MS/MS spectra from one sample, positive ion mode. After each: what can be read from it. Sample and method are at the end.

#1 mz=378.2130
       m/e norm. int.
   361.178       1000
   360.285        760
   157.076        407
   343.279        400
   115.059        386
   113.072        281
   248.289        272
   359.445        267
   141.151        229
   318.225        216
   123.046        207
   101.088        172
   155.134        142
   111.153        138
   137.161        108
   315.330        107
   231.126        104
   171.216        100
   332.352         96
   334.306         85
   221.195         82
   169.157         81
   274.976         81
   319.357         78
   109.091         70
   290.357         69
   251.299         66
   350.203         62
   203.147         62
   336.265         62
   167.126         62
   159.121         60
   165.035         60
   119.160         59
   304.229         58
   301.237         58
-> Fragments with one fitting formula: 157.076 C10H9N2+, 113.072 C5H9N2O+. Formula: undetermined. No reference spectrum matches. Eluted at 9.5 min.

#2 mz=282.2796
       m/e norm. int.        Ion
   282.280       1000 precursor
   247.243        343  C18H31+
   265.254        309 C18H33O+
    97.101        118   C7H13+
   135.117        107  C10H15+
   114.092         94 C6H12NO+
   111.117         93   C8H15+
   149.133         92  C11H17+
   128.107         81 C7H14NO+
    95.086         73   C7H11+
   109.101         67   C8H13+
   121.102         65   C9H13+
   163.149         63
   142.123         63 C8H16NO+
   100.076         56 C5H10NO+
   177.164         48
   139.112         47  C9H15O+
   125.096         47  C8H13O+
   156.139         46 C9H18NO+
   111.081         45  C7H11O+
   123.117         42   C9H15+
   170.155         42 C10H20NO+
   184.170         40 C11H22NO+
   191.180         36
   198.186         34 C12H24NO+
   153.128         32 C10H17O+
    97.065         32   C6H9O+
   125.133         32   C9H17+
   226.217         31 C14H28NO+
   137.133         30  C10H17+
   212.202         30 C13H26NO+
   151.149         28  C11H19+
   165.164         27  C12H21+
   167.144         25 C11H19O+
   107.086         24   C8H11+
   195.175         20 C13H23O+
-> Tentatively the lipid FA 18:1 amide (C18H35NO, [M+H]+). Confidence 0.53. Eluted at 9.5 min.

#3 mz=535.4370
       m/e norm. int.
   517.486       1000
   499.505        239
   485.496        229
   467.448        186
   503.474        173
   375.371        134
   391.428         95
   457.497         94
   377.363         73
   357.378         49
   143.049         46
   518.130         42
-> Best ion formula, uncertain: C33H59O5+. A better scan would help confirm this. Some main peaks are unassigned, so the spectrum may be mixed. Eluted at 9.6 min.

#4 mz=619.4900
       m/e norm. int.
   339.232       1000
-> Best ion formula, uncertain: C36H68NaO6+. A better scan would help confirm this. Eluted at 9.6 min.

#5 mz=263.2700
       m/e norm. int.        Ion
   132.139       1000 C7H18NO+
   245.227        181
   245.154         60
   109.101         46   C8H13+
-> Best ion formula, uncertain: C14H35N2O2+. Confidence 0.74. Eluted at 9.7 min.

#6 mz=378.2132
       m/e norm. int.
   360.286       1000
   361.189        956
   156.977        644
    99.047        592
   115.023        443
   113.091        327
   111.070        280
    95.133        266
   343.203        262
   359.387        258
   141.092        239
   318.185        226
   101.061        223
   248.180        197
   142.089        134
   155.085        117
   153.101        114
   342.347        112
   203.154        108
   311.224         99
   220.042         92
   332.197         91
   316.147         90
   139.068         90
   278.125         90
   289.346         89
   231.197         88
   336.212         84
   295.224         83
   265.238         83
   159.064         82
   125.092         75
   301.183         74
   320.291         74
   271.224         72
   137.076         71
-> Best ion formula, uncertain: C17H32NO8+. A better scan would help confirm this. Eluted at 9.8 min.

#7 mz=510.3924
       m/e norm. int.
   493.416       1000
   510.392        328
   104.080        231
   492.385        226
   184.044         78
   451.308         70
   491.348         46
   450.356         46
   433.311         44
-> Best ion formula, uncertain: C26H57NO6P+. A better scan would help confirm this. Some main peaks are unassigned, so the spectrum may be mixed. Eluted at 10.0 min.

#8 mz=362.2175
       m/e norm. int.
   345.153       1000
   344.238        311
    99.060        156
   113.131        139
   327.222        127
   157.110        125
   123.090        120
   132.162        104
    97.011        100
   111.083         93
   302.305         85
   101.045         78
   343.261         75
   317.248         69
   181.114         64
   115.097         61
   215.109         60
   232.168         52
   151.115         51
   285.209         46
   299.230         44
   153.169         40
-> Composition C17H32NO7+; not identified further. A better scan would help confirm this. Some main peaks are unassigned, so the spectrum may be mixed. Eluted at 10.3 min.

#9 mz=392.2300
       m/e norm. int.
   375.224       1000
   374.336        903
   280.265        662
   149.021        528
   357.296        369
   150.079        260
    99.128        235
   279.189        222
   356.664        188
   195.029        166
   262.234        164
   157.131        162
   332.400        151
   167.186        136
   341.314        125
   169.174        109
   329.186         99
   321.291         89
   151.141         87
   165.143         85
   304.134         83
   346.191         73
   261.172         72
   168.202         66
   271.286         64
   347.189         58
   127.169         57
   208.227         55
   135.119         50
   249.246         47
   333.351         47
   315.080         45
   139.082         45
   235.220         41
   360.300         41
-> Best ion formula, uncertain: C18H34NO8+. A better scan would help confirm this. Some main peaks are unassigned, so the spectrum may be mixed. Eluted at 10.4 min.

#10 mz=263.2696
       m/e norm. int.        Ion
   132.139       1000 C7H18NO+
   104.992        135
   245.227         87
   245.154         70
-> Best ion formula, uncertain: C14H35N2O2+. Confidence 0.74. Eluted at 10.5 min.

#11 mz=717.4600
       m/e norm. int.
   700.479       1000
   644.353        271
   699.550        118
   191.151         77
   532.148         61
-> Best ion formula, uncertain: C42H61N4O6+. A better scan would help confirm this. Some main peaks are unassigned, so the spectrum may be mixed. Eluted at 10.8 min.

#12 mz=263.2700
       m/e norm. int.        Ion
   132.139       1000 C7H18NO+
   104.992        147
   245.227         63
   245.154         61
-> Best ion formula, uncertain: C14H35N2O2+. Confidence 0.74. Eluted at 11.1 min.

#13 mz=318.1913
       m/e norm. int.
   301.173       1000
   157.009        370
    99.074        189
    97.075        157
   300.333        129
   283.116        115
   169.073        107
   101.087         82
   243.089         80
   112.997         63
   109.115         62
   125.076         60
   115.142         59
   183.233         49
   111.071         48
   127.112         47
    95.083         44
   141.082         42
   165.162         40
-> Composition C15H28NO6+; not identified further. A better scan would help confirm this. Some main peaks are unassigned, so the spectrum may be mixed. Eluted at 11.1 min.

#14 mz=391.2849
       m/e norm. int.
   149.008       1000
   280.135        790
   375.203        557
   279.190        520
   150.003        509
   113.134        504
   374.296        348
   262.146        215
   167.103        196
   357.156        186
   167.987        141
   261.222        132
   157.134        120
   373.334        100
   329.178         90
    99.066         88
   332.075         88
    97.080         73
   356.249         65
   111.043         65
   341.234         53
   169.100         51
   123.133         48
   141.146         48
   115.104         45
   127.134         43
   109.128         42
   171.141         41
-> Best ion formula, uncertain: C24H39O4+. Some main peaks are unassigned, so the spectrum may be mixed. Eluted at 11.2 min.

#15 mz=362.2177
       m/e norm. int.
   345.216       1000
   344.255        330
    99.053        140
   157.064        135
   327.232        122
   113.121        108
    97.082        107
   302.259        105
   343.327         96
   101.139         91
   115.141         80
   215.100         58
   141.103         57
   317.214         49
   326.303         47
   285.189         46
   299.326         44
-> Composition C17H32NO7+; not identified further. A better scan would help confirm this. Eluted at 11.2 min.

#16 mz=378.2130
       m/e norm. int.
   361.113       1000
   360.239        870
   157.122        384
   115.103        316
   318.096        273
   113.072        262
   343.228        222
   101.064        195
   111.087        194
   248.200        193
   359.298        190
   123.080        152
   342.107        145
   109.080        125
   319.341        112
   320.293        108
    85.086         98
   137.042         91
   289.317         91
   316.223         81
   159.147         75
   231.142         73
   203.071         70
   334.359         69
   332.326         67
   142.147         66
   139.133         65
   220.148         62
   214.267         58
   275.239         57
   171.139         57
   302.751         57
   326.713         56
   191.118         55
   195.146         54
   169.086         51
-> Fragments with one fitting formula: 171.139 C10H19O2+, 113.072 C5H9N2O+. Formula: undetermined. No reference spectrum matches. Eluted at 11.3 min.

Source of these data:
Acquired on: LTQ Velos ETD
Preparation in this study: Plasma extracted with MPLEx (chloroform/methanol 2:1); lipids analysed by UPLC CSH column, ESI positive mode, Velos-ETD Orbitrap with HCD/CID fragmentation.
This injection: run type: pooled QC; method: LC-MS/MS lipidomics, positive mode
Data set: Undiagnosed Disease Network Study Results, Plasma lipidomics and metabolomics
